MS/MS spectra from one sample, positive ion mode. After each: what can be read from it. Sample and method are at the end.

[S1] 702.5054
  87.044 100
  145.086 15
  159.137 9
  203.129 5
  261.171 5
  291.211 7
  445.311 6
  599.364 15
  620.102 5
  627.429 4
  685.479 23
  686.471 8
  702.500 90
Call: Small ions: 145.086 C7H13O3+, 87.044 C4H7O2+. Retention 2.9 min.

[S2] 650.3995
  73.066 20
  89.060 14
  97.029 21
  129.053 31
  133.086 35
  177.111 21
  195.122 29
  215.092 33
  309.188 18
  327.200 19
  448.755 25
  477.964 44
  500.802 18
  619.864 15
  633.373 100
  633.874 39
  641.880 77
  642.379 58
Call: Ion formula C28H60NO15+; adduct and structure open. This scan alone may not settle the call. Retention 0.7 min.

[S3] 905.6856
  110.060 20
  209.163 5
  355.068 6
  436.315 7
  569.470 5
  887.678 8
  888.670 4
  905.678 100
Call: Best ion formula, uncertain: C48H89N8O8+. This ion alone may not settle the call. Retention 0.9 min.
Fragment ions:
- 110.060 C6H8NO+
- 209.163 C10H19N5+•
- 569.470 C25H61N8O6+
- 905.678 precursor

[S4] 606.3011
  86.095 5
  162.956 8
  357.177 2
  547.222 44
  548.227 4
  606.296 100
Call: Likely the lipid LPC 22:6 (C30H50NO7P, [M+K]+). This ion alone may not settle the call. Retention 3.2 min.
Fragment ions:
- 162.956 C2H5KO4P+
- 547.222 C27H41KO7P+ (C3H9N lost)
- 606.296 precursor

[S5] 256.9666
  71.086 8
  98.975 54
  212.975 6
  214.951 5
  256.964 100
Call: Reads as inorganic or metal-containing ion. Retention 0.6 min.

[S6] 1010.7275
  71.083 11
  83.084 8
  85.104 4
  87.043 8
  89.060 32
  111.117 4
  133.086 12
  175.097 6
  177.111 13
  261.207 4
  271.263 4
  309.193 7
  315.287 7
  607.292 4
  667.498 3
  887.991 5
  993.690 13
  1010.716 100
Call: Losses from the precursor: NH3 to 993.690. Small ions: 133.086 C6H13O3+, 111.117 C8H15+, 89.060 C4H9O2+. Commonly read as 133.086 (polyethylene glycol unit), 89.060 (polyethylene glycol unit), though other structures fit. Retention 3.3 min.

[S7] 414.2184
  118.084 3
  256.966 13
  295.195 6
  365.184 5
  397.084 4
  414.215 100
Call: Best ion formula, uncertain: C21H33KN3O3+. This ion alone may not settle the call. Retention 2.5 min.

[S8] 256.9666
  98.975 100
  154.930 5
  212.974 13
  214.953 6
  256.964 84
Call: Reads as inorganic or metal-containing ion. Retention 1.7 min.

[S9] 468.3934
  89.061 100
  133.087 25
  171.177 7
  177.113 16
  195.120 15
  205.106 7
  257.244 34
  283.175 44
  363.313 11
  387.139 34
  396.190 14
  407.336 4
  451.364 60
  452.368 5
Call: Best ion formula, uncertain: C24H54NO7+. This scan alone may not settle the call. Retention 3.1 min.

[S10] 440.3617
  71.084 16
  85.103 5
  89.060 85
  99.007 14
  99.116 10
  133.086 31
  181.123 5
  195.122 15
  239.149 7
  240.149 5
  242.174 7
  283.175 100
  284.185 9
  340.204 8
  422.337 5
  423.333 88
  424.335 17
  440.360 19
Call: [M+NH4]+ of C22H46O7; a weak lead is CCCCCCCCCCOCCOCCOCCOCCOCCOCCO or something close to it. Likely class: Organooxygen compounds. Retention 3.1 min.
Fragment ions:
- 89.060 C4H9O2+
- 99.007 C4H3O3+
- 99.116 C7H15+
- 133.086 C6H13O3+
- 195.122 C8H19O5+
- 239.149 C10H23O6+
- 242.174 C13H24NO3+
- 283.175 C12H27O7+
- 440.360 precursor
Candidates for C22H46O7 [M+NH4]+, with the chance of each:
- CCCCCCCCCCOCCOCCOCCOCCOCCOCCO: 0.42
- CCCCCCCCC(C)OCCOCCOCCOCCOCCOCCO (in silico): 0.05
- CCCCCC(CCC)COCCOCCOCCOCCOCCOCCO: 0.05
- not listed: 0.48

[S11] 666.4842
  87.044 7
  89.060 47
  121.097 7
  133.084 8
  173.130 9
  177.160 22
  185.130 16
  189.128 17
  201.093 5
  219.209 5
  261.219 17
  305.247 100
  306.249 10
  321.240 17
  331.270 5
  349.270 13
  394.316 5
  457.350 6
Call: Small ions: 121.097 C4H13N2O2+, 89.060 C4H9O2+, 87.044 C4H7O2+. Commonly read as 89.060 (polyethylene glycol unit), though other structures fit. Retention 3.0 min.

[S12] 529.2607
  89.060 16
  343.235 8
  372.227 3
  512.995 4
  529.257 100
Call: C28H42KO7+; most likely C28H42O7 as [M+K]+. No structure assigned. This ion alone may not settle the call. Retention 2.9 min.

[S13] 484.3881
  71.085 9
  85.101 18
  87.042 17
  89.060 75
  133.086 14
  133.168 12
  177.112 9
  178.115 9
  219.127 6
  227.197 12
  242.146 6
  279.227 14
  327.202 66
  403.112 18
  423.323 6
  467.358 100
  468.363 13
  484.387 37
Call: C24H54NO8+; most likely C24H50O8 as [M+NH4]+. No structure assigned. Likely class: Organooxygen compounds. This scan alone may not settle the call. Retention 3.1 min.
Fragment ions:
- 71.085 C5H11+
- 85.101 C6H13+
- 89.060 C4H9O2+
- 133.086 C6H13O3+
- 177.112 C8H17O4+
- 327.202 C14H31O8+
- 467.358 C24H51O8+ (NH3 lost)
- 484.387 precursor
Candidates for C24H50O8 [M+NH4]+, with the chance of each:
- CCCCCCCCCCOCCOCCOCCOCCOCCOCCOCCO: 0.25
- CCCCCC(CCC)COCCOCCOCCOCCOCCOCCOCCO: 0.04
- CCCCCCCCC(C)OCCOCCOCCOCCOCCOCCOCCO (in silico): 0.04
- not listed: 0.67

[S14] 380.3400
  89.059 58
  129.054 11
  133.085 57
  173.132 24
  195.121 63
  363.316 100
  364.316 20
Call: Best ion formula, uncertain: C20H46NO5+. This scan alone may not settle the call. Retention 3.0 min.

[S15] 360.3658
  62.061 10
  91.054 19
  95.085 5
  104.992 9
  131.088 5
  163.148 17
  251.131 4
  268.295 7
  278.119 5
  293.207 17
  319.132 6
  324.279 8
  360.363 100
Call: [M]+ of C25H46N; a weak lead is Cetalkonium, CCCCCCCCCCCCCCCC[N+](C)(C)Cc1ccccc1 or something close to it. Retention 2.8 min.

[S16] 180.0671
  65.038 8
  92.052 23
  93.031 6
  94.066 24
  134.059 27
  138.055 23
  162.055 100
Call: [M+H]+ of C9H9NO3; best candidate, uncertain: 3-acetamidobenzoic acid, CC(=O)Nc1cccc(C(=O)O)c1. This scan alone may not settle the call. Retention 1.2 min.
Fragment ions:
- 65.038 C5H5+
- 134.059 C8H8NO+ (CH2O2 lost)
- 138.055 C7H8NO2+ (C2H2O lost)
- 162.055 C9H8NO2+ (H2O lost)
Candidates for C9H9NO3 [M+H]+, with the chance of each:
- 3-acetamidobenzoic acid, CC(=O)Nc1cccc(C(=O)O)c1: 0.60
- 4-Acetamidobenzoic acid, CC(=O)Nc1ccc(C(=O)O)cc1: 0.12
- not listed: 0.28

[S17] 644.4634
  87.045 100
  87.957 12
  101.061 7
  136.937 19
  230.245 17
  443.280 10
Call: Best ion formula, uncertain: C31H66NO12+. The call may need more than this one scan. Retention 2.8 min.
Fragment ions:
- 87.045 C4H7O2+

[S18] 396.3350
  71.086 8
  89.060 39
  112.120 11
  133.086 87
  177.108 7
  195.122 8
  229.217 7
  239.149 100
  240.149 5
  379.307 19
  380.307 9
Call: [M+NH4]+ of C20H42O6; a weak lead is 2-[2-[2-[2-(2-decoxyethoxy)ethoxy]ethoxy]ethoxy]ethanol, CCCCCCCCCCOCCOCCOCCOCCOCCO or something close to it. Likely class: Organooxygen compounds. Retention 3.2 min.
Fragment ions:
- 71.086 C5H11+
- 89.060 C4H9O2+
- 133.086 C6H13O3+
- 195.122 C8H19O5+
- 239.149 C10H23O6+
Candidates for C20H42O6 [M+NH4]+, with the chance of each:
- 2-[2-[2-[2-(2-decoxyethoxy)ethoxy]ethoxy]ethoxy]ethanol, CCCCCCCCCCOCCOCCOCCOCCOCCO: 0.34
- CCCCC(C)CCCCOCCOCCOCCOCCOCCO: 0.06
- CCCCCC(CCC)COCCOCCOCCOCCOCCO: 0.04
- not listed: 0.56

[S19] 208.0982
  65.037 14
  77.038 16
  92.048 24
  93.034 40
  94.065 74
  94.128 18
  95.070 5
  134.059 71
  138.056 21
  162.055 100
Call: [M+H]+ of C11H13NO3; best candidate, uncertain: ethyl 3-acetamidobenzoate, CCOC(=O)c1cccc(NC(C)=O)c1. Likely class: Benzene and substituted derivatives. Retention 1.2 min.
Fragment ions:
- 77.038 C6H5+
- 94.065 C6H8N+
- 134.059 C8H8NO+ (C3H6O2 lost)
- 162.055 C9H8NO2+ (C2H6O lost)
Candidates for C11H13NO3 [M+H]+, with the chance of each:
- ethyl 3-acetamidobenzoate, CCOC(=O)c1cccc(NC(C)=O)c1: 0.61
- not listed: 0.39

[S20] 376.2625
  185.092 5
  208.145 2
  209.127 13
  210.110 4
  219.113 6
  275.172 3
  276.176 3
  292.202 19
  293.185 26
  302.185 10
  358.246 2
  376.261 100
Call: [M+H]+ of C21H33N3O3; best candidate, uncertain: CC(C)(C)C(=O)Nc1cc(NC(=O)C(C)(C)C)cc(NC(=O)C(C)(C)C)c1. Likely class: Benzene and substituted derivatives. Retention 2.5 min.
Fragment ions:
- 185.092 C8H13N2O3+
- 219.113 C12H15N2O2+
- 292.202 C16H26N3O2+ (C5H8O lost)
- 293.185 C16H25N2O3+ (C5H9N lost)
- 302.185 C17H24N3O2+ (C4H10O lost)
- 376.261 precursor
Candidates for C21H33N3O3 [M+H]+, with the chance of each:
- CC(C)(C)C(=O)Nc1cc(NC(=O)C(C)(C)C)cc(NC(=O)C(C)(C)C)c1: 0.67
- not listed: 0.33

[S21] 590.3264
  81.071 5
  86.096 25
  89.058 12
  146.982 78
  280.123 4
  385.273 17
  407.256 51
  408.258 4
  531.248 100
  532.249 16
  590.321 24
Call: A weak lead: LPC 22:6, C30H50NO7P, [M+Na]+. Retention 3.2 min.
Fragment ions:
- 86.096 C5H12N+
- 146.982 C2H5NaO4P+
- 385.273 C25H37O3+
- 531.248 C27H41NaO7P+ (C3H9N lost)
- 590.321 precursor

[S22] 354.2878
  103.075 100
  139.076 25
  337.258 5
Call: Best ion formula, uncertain: C17H40NO6+. Retention 2.5 min.
Fragment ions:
- 103.075 C5H11O2+
- 337.258 C17H37O6+ (NH3 lost)

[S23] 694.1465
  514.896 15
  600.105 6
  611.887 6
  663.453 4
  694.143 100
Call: Best ion formula, uncertain: C36H31N3O6P3+. This scan alone may not settle the call. Retention 1.8 min.

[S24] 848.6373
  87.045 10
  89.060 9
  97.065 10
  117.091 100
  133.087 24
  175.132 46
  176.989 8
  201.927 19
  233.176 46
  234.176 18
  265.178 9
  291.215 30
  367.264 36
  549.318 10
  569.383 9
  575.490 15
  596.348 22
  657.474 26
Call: Best ion formula, uncertain: C42H90NO15+. Retention 3.0 min.

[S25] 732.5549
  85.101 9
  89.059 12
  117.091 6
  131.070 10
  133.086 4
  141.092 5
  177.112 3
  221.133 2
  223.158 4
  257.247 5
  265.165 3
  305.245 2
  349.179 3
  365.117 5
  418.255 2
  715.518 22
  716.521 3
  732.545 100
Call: Small ions: 133.086 C6H13O3+, 131.070 C6H11O3+, 117.091 C6H13O2+, 85.101 C6H13+. Commonly read as 133.086 (polyethylene glycol unit), though other structures fit. Retention 3.2 min.

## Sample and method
Acquired on: 6560 Q-TOF LC/MS
Study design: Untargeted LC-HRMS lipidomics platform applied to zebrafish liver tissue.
Run type: pooled QC
Data set: Lipidomics of zebrafish liver tissues
Tags: lipidomics
